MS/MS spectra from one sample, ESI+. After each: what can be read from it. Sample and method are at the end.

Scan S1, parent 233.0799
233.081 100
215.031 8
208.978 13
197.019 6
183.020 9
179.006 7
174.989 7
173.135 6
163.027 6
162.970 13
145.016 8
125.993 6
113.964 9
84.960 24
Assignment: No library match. No formula scored well. Retention 34 s.

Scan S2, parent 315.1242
150.064 10
149.061 100 C9H9O2+ (*CCOC(=O)c1ccccc1)
105.034 12 C7H5O+ benzoyl
Assignment: [M+H]+ of C18H18O5, probably Diethylene glycol dibenzoate, O=C(OCCOCCOC(=O)c1ccccc1)c1ccccc1. Estimated probability 0.84. Retention 36 s.
Chance of each structure for C18H18O5 [M+H]+: Diethylene glycol dibenzoate, O=C(OCCOCCOC(=O)c1ccccc1)c1ccccc1 (0.84); something else (0.16)

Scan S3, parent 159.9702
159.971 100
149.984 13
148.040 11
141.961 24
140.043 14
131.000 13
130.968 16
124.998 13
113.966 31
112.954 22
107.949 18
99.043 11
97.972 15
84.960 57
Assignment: Tentative composition C4H2NO4S+. A better scan would help confirm this. Some main peaks are unassigned, so the spectrum may be mixed. Retention 37 s.

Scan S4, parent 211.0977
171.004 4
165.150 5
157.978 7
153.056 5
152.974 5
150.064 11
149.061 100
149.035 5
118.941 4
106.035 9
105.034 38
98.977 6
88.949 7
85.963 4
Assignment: Composition C11H15O4+; not identified further. A better scan would help confirm this. Retention 40 s.

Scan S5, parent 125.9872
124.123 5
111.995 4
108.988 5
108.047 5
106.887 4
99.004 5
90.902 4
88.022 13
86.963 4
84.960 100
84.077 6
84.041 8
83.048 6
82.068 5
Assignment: Likely inorganic or metal-containing ion. Estimated probability 0.80. Retention 40 s.

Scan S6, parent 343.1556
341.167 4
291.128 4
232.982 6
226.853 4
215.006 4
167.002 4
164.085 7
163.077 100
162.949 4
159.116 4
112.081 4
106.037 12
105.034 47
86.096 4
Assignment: Composition C20H23O5+; not identified further. A better scan would help confirm this. Some main peaks are unassigned, so the spectrum may be mixed. Retention 41 s.

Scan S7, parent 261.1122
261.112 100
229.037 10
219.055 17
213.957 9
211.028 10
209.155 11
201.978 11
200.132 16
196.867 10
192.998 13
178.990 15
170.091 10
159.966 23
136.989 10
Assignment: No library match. No formula scored well. Retention 48 s.

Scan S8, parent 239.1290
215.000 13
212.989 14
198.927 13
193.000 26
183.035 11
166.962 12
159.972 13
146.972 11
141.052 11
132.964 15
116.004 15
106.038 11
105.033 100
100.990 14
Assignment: Composition C13H19O4+; not identified further. A better scan would help confirm this. Some main peaks are unassigned, so the spectrum may be mixed. Retention 49 s.

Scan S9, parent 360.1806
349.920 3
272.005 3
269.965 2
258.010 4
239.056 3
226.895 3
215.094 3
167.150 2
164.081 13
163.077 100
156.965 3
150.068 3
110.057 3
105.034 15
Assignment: Composition C20H26NO5+; not identified further. A better scan would help confirm this. Retention 51 s.

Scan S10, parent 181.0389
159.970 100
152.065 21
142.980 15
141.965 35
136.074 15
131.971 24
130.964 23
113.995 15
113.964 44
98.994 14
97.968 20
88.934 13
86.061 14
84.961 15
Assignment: Likely inorganic or metal-containing ion. A better scan would help confirm this. Estimated probability 0.78. Retention 53 s.

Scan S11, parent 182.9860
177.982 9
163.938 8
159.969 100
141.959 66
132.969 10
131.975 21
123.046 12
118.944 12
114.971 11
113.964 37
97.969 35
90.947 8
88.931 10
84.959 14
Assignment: Likely inorganic or metal-containing ion. Estimated probability 0.80. Retention 55 s.

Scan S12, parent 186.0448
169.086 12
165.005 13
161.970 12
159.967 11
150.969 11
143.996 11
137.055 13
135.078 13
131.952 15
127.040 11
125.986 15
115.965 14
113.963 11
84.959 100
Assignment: Likely inorganic or metal-containing ion. A better scan would help confirm this. Estimated probability 0.73. Retention 58 s.

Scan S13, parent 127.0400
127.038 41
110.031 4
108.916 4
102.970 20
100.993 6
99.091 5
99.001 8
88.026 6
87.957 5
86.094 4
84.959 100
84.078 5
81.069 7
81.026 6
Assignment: Tentative composition C6H7O3+. A better scan would help confirm this. Some main peaks are unassigned, so the spectrum may be mixed. Retention 61 s.

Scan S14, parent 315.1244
150.064 10
149.061 100 C9H9O2+ (*CCOC(=O)c1ccccc1)
105.033 20 C7H5O+ benzoyl
Assignment: [M+H]+ of C18H18O5, probably Diethylene glycol dibenzoate, O=C(OCCOCCOC(=O)c1ccccc1)c1ccccc1. Estimated probability 0.84. Retention 67 s.
Chance of each structure for C18H18O5 [M+H]+: Diethylene glycol dibenzoate, O=C(OCCOCCOC(=O)c1ccccc1)c1ccccc1 (0.84); something else (0.16)

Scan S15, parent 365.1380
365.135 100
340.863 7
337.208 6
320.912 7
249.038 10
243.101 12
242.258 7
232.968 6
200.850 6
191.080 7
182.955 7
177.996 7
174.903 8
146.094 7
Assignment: Tentative composition C20H22NaO5+. A better scan would help confirm this. Retention 69 s.

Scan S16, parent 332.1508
150.064 12
149.060 100 C9H9O2+ (*CCOC(=O)c1ccccc1)
105.034 14 C7H5O+ benzoyl
Assignment: [M+NH4]+ of C18H18O5, probably Diethylene glycol dibenzoate, O=C(OCCOCCOC(=O)c1ccccc1)c1ccccc1. Likely class: Benzene and substituted derivatives. A better scan would help confirm this. Estimated probability 0.87. Retention 71 s.
Chance of each structure for C18H18O5 [M+NH4]+: Diethylene glycol dibenzoate, O=C(OCCOCCOC(=O)c1ccccc1)c1ccccc1 (0.87); something else (0.13)

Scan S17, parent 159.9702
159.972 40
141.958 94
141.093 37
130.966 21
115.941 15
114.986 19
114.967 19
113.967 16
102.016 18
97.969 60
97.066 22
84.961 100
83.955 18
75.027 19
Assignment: Tentative composition C4H2NO4S+. Some main peaks are unassigned, so the spectrum may be mixed. Retention 71 s.

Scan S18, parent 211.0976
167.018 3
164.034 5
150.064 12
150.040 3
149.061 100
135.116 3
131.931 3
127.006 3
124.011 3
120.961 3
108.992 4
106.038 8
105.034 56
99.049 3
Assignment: Composition C11H15O4+; not identified further. A better scan would help confirm this. Some main peaks are unassigned, so the spectrum may be mixed. Retention 71 s.

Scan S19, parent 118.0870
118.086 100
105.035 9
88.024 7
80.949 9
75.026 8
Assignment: Tentative composition C5H12NO2+. Retention 75 s.

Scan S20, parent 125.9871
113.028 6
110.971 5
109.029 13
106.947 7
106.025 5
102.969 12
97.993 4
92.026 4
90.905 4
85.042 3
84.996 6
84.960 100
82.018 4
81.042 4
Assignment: Likely inorganic or metal-containing ion. Estimated probability 0.80. Retention 78 s.

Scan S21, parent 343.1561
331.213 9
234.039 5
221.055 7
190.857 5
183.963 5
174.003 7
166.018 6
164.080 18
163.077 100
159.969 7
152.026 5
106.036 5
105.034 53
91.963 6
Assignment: Composition C20H23O5+; not identified further. A better scan would help confirm this. Retention 78 s.

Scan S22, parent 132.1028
132.102 19 precursor
116.987 5
114.939 7
97.031 6
86.097 100 C5H12N+ (CH2O2 lost)
84.960 30
Assignment: C6H14NO2+; most likely C6H13NO2 as [M+H]+. No structure assigned. Estimated probability 0.82. Retention 79 s.
Chance of each structure for C6H13NO2 [M+H]+: Isoleucine, CCC(C)C(N)C(=O)O (0.19); Leucine, CC(C)CC(N)C(=O)O (0.04); something else (0.77)

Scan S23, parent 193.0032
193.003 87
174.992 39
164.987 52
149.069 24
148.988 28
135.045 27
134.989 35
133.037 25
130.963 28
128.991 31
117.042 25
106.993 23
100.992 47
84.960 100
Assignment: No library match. No formula scored well. Losses from the precursor: H2O to 174.992. Retention 87 s.

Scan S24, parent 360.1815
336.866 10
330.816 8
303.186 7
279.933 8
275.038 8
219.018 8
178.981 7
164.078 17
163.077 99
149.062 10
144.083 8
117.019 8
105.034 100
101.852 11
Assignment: Composition C20H26NO5+; not identified further. A better scan would help confirm this. Retention 88 s.

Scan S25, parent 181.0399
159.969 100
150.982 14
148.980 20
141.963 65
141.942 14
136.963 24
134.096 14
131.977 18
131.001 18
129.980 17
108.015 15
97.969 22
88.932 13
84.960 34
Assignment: Likely inorganic or metal-containing ion. A better scan would help confirm this. Estimated probability 0.71. Retention 91 s.

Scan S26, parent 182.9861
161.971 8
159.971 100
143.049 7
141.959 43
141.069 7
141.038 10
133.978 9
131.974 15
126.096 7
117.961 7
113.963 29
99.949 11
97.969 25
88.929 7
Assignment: Likely inorganic or metal-containing ion. A better scan would help confirm this. Estimated probability 0.78. Retention 92 s.

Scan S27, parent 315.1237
150.064 10
149.061 100 C9H9O2+ (*CCOC(=O)c1ccccc1)
105.034 28 C7H5O+ benzoyl
Assignment: [M+H]+ of C18H18O5, probably Diethylene glycol dibenzoate, O=C(OCCOCCOC(=O)c1ccccc1)c1ccccc1. Estimated probability 0.84. Retention 100 s.
Chance of each structure for C18H18O5 [M+H]+: Diethylene glycol dibenzoate, O=C(OCCOCCOC(=O)c1ccccc1)c1ccccc1 (0.84); something else (0.16)

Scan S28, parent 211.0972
167.070 7 C9H11O3+ (C2H4O lost)
154.029 6
150.064 14
149.060 100 C9H9O2+ (*CCOC(=O)c1ccccc1)
145.010 6
144.000 7
128.977 7
127.000 13
124.039 9
119.008 7
105.033 71 C7H5O+ benzoyl
88.953 8
78.997 7
75.028 6
Assignment: [M+H]+ of C11H14O4, probably 2-(2-Hydroxyethoxy)ethyl benzoate, O=C(OCCOCCO)c1ccccc1. Likely class: Benzene and substituted derivatives. A better scan would help confirm this. Estimated probability 0.76. Retention 105 s.
Chance of each structure for C11H14O4 [M+H]+: 2-(2-Hydroxyethoxy)ethyl benzoate, O=C(OCCOCCO)c1ccccc1 (0.76); something else (0.24)

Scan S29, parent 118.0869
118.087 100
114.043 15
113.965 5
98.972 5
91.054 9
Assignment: Tentative composition C5H12NO2+. Retention 106 s.

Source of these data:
MS platform: maXis
Sample metadata: run type: blank
Study: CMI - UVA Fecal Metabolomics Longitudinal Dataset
Tags: CMI, GNPS, Fecal, Metabolomics
